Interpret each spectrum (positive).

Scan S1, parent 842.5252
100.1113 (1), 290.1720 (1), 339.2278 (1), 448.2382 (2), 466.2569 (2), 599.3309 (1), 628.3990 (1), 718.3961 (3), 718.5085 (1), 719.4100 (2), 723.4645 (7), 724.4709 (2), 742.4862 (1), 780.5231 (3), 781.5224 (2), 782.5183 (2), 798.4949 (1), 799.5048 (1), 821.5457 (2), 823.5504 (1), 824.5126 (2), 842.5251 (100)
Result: Neutral losses: H2O to 824.5126. Small ions: 100.1113 C6H14N+. Observed at 7.7 min.

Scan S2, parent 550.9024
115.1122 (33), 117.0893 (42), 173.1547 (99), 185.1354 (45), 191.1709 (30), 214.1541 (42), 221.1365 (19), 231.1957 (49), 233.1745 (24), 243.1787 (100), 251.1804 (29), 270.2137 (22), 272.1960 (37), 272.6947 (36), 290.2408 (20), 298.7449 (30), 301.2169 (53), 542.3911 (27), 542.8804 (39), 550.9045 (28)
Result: Small ions: 173.1547 C10H21O2+, 115.1122 C7H15O+. Observed at 9.6 min.

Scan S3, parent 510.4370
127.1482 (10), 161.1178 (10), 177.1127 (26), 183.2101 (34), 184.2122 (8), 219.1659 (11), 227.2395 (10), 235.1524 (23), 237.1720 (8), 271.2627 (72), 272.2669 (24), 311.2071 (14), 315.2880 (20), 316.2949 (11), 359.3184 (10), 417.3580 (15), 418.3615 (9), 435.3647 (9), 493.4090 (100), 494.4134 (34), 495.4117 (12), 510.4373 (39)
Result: Neutral losses: NH3 to 493.4090. Small ions: 161.1178 C8H17O3+, 127.1482 C9H19+. Observed at 8.3 min.

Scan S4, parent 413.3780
105.0681 (7), 131.0859 (8, C10H11+), 133.0997 (7), 135.1182 (7), 145.1018 (18, C11H13+), 147.1166 (13, C11H15+), 159.1166 (44, C12H15+), 160.1171 (7), 161.1337 (11), 173.1329 (12, C13H17+), 177.1292 (9), 185.1318 (7, C14H17+), 187.1474 (10, C14H19+), 199.1481 (12, C15H19+), 201.1624 (11, C15H21+), 213.1654 (7), 227.1779 (8, C17H23+ (C12H26O lost)), 255.2093 (12, C19H27+ (C10H22O lost)), 395.3667 (79, C29H47+ (H2O lost)), 396.3701 (28), 397.3820 (7), 413.3769 (100, C29H49O+ precursor)
Result: Ion formula probably C29H49O+. Likely class: Steroids and steroid derivatives. Observed at 9.0 min.

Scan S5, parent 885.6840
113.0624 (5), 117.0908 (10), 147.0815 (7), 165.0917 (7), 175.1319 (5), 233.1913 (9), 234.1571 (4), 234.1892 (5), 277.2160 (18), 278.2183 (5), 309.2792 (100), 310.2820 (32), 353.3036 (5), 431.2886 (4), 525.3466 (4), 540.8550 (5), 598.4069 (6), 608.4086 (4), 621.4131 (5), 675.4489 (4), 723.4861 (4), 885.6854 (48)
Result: Ion C50H94NO11+, likely [M+NH4]+ of C50H90O11; structure open. The selected precursor is its M+1 isotope peak. Observed at 12.1 min.

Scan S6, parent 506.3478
107.0869 (15), 121.1012 (12, C9H13+), 131.0862 (13, C10H11+), 133.0999 (18), 141.0556 (16, C7H9O3+), 143.0850 (13, C11H11+), 145.1028 (12), 155.0881 (13), 177.1653 (12), 215.1759 (11), 217.1952 (16, C16H25+), 229.1970 (14), 233.2259 (26, C17H29+), 234.2261 (11), 271.2416 (23, C20H31+), 295.2409 (43, C22H31+), 313.2532 (63, C22H33O+ (C7H15NO5 lost)), 314.2558 (17), 390.3014 (100, C24H40NO3+ (C5H8O3 lost)), 391.3030 (59, C21H43O6+ (C8H5N lost)), 471.3094 (35, C29H43O5+ (H2O + NH3 lost)), 489.3170 (20)
Result: Ion formula probably C29H48NO6+. Observed at 8.2 min.
Possible structures for C29H44O6 [M+NH4]+ (probability): 0.14 CC(=O)OC1CC2C3(C)CCC4C(C)(C)CCCC4(C)C3CC(O)C2(C)C2C1=COC2OC(C)=O | 0.07 CC(=O)OC1CC2C3(C)CCC4C(C(C)CCC4(C)C)C3CC(O)C2(C)C2C1=COC2OC(C)=O | 0.79 not listed

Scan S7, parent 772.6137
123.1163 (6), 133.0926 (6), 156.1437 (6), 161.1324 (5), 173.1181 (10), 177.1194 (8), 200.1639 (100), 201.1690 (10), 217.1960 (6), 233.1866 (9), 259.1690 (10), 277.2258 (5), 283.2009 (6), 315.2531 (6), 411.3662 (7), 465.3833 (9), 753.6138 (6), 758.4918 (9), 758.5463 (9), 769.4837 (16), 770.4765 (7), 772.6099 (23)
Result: Small ions: 161.1324 C12H17+, 123.1163 C9H15+. Observed at 9.1 min.

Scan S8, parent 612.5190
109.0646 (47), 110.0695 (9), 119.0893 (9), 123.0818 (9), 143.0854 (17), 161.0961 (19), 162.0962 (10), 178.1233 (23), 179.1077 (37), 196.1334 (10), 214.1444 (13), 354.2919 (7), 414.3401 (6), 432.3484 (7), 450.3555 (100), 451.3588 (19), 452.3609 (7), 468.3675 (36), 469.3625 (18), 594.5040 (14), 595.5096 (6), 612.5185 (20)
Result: Small ions: 143.0854 C11H11+. Observed at 11.2 min.

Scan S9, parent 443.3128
109.0985 (5), 121.1004 (5, C9H13+), 131.0921 (5), 135.0805 (5, C9H11O+), 141.0538 (7, C7H9O3+), 145.1000 (5, C11H13+), 149.1328 (5, C11H17+), 175.1446 (6), 175.1756 (5), 177.1611 (9), 189.1663 (4), 219.1737 (21, C15H23O+), 220.1769 (4), 251.1161 (8), 339.2887 (34), 340.2925 (10), 406.3425 (4), 423.3099 (13), 423.3635 (6), 424.3647 (5), 441.3729 (7), 443.3132 (100, C26H44NaO4+ precursor)
Result: Ion formula probably C26H44NaO4+. Observed at 8.7 min.
Possible structures for C26H44O4 [M+Na]+ (probability): 0.26 Obeticholic acid, CCC1C(O)C2C3CCC(C(C)CCC(=O)O)C3(C)CCC2C2(C)CCC(O)CC12 | 0.05 CCOC(=O)CCC(C)C1CCC2C3CCC4CC(O)CCC4(C)C3CC(O)C12C | 0.69 not listed

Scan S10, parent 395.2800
125.1321 (6, C9H17+), 133.0861 (12), 141.0547 (38, C7H9O3+), 142.0558 (8), 145.1022 (5, C11H13+), 151.0975 (6, C6H15O4+), 157.1006 (6, C12H13+), 159.1153 (6), 175.1137 (6), 177.1125 (14), 191.1807 (5), 195.1228 (100, C8H19O5+), 196.1266 (13), 197.1322 (5), 211.1470 (7, C16H19+ (C7H20O5 lost)), 227.1775 (5), 251.1735 (9), 263.1820 (7), 271.2054 (8), 377.3252 (35), 378.3259 (11), 395.2784 (65, C23H39O5+ precursor)
Result: Ion formula probably C23H39O5+. Another ion of the same compound would help confirm this. Observed at 7.5 min.

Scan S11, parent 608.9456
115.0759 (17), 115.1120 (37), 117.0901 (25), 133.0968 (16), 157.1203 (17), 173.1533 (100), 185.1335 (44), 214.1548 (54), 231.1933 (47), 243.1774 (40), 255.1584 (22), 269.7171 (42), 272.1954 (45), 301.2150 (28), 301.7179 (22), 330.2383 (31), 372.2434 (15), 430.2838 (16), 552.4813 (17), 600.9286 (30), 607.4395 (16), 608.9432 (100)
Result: Small ions: 133.0968 C5H13N2O2+, 115.0759 C6H11O2+. Observed at 10.3 min.

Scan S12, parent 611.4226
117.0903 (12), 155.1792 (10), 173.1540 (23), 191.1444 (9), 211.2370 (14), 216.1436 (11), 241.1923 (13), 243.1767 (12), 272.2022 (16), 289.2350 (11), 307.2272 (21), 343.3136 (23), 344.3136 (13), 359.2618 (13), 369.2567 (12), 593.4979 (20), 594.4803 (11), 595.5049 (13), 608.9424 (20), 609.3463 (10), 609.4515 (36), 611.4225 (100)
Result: Small ions: 173.1540 C10H21O2+, 155.1792 C11H23+. Observed at 10.2 min.

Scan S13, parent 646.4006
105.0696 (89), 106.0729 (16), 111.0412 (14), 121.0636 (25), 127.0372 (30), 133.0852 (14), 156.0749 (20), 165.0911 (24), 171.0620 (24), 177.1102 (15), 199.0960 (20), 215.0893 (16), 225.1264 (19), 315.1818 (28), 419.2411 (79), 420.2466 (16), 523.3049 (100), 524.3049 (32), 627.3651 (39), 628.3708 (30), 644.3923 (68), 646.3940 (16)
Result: Small ions: 105.0696 C8H9+. Observed at 7.4 min.

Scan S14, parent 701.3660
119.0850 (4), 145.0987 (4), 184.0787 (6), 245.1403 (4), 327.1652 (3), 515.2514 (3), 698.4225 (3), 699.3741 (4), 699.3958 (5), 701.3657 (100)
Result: Ion formula probably C37H58KO10+. Another ion of the same compound would help confirm this. Observed at 7.9 min.

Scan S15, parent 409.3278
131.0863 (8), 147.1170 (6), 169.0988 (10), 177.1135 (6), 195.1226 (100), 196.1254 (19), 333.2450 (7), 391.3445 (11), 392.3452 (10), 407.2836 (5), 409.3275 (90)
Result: Small ions: 147.1170 C11H15+, 131.0863 C10H11+. Observed at 8.0 min.

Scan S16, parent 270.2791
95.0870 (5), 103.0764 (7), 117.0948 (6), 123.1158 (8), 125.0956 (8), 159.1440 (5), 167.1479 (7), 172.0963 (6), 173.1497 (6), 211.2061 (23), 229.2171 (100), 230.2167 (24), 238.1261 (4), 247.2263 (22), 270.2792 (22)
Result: Neutral losses: C3H9N to 211.2061. Observed at 7.5 min.

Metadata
Source: Cyanobacteria
Mass spectrometer: maXis
Project: Cyanobacteria Plate 32 33 34
Accession: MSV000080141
